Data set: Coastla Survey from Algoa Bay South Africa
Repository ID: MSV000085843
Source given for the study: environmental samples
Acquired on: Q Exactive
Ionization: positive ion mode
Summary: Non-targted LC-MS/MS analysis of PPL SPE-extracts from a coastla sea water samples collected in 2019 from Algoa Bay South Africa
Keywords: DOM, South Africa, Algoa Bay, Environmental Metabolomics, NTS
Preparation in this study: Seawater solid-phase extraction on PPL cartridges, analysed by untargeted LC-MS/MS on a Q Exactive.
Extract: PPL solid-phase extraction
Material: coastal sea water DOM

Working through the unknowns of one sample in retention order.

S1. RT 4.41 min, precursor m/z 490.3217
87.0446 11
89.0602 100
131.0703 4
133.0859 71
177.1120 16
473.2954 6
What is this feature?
Likely COCCOCCOCCOCCOCCOCCOCCOCCOCCOCCO (C21H44O11, [M+NH4]+). Likely class: Organooxygen compounds. Estimated probability 0.73.
Annotated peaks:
  473.2954: C21H45O11+
  177.1120: C8H17O4+
  133.0859: C6H13O3+
  131.0703: C6H11O3+
  89.0602: C4H9O2+
  87.0446: C4H7O2+
Candidates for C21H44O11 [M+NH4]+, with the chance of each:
  COCCOCCOCCOCCOCCOCCOCCOCCOCCOCCO, p=0.73
  none of these, p=0.27

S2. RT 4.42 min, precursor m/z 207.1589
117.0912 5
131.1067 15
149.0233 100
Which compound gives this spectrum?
C10H23O4+; most likely C10H22O4 as [M+H]+. No structure assigned. Much of the strong signal is not assigned to this ion.

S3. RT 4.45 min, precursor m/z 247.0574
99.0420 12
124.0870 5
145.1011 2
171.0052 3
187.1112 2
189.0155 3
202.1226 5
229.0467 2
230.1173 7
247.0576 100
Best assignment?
Tentative composition C6H16O8P+. This spectrum alone may not be enough to confirm it.
